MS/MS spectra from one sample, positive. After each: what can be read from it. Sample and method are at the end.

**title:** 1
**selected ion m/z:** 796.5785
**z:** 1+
184.0146;1.00 C7H7NO3P+
184.9913;0.04
612.6090;0.06
735.5860;0.04
736.5909;0.43
737.5681;0.16 C43H80NO6P+•
-> Likely formula C45H82NO8P ([M+H]+, ion C45H83NO8P+). Class: Glycerophospholipids. A better scan would help confirm this. Confidence 0.79. Retention 54.7 min.

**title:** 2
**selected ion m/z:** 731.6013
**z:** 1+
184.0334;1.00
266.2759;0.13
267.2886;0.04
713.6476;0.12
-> Ion formula probably C41H84N2O6P+. A better scan would help confirm this. Some main peaks are unassigned, so the spectrum may be mixed. Retention 54.8 min.

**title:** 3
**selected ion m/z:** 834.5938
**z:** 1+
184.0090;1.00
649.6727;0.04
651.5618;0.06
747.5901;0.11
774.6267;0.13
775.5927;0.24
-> Ion formula probably C48H85NO8P+. A better scan would help confirm this. Retention 54.9 min.

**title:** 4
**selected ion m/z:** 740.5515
146.9814;1.00 C2H5NaO4P+
184.0728;0.10
237.2206;0.04
535.5068;0.67 C35H67O3+
557.4886;0.33 C35H66NaO3+
681.4805;0.87 C37H71NaO7P+ (C3H9N lost)
740.5539;0.05 precursor
-> Tentatively the lipid PC O-32:1 (C40H80NO7P, [M+Na]+). Confidence 0.55. Retention 55.0 min.

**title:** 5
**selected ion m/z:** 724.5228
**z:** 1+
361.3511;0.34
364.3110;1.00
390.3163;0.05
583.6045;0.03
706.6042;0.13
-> Probably PE 36:3, C41H76NO8P, as [M+H-H2O]+. A better scan would help confirm this. Confidence 0.76. Retention 55.1 min.

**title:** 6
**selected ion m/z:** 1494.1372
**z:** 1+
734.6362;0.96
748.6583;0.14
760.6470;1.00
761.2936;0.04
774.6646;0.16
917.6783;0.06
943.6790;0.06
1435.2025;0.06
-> Ion formula probably C80H164N2NaO16P2+. Another ion of the same compound would help confirm this. Some main peaks are unassigned, so the spectrum may be mixed. Retention 55.2 min.

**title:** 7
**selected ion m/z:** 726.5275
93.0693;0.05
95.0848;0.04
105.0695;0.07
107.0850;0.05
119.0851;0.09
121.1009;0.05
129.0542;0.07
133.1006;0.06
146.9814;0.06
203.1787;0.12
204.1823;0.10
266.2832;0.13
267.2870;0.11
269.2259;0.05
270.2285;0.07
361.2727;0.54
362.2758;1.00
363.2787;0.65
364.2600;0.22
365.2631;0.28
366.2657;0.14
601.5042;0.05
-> Low-mass fragments fit 133.1006 C10H13+, 129.0542 C6H9O3+, 121.1009 C9H13+, 119.0851 C9H11+, 105.0695 C8H9+. Formula: undetermined. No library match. Retention 55.4 min.

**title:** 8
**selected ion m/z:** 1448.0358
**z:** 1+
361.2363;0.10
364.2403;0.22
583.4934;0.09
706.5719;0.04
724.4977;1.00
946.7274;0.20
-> Ion formula probably C82H149N2O14P2+. Another ion of the same compound would help confirm this. Some main peaks are unassigned, so the spectrum may be mixed. Retention 55.5 min.

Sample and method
Organism or sample type: Homo sapiens
MS platform: LTQ Orbitrap Velos
Run details: time: 12 hours; treatment: MERS-CoV delta35 mutant infection; method: lipidomics, positive mode; material: Calu-3 2B4 cells
Study: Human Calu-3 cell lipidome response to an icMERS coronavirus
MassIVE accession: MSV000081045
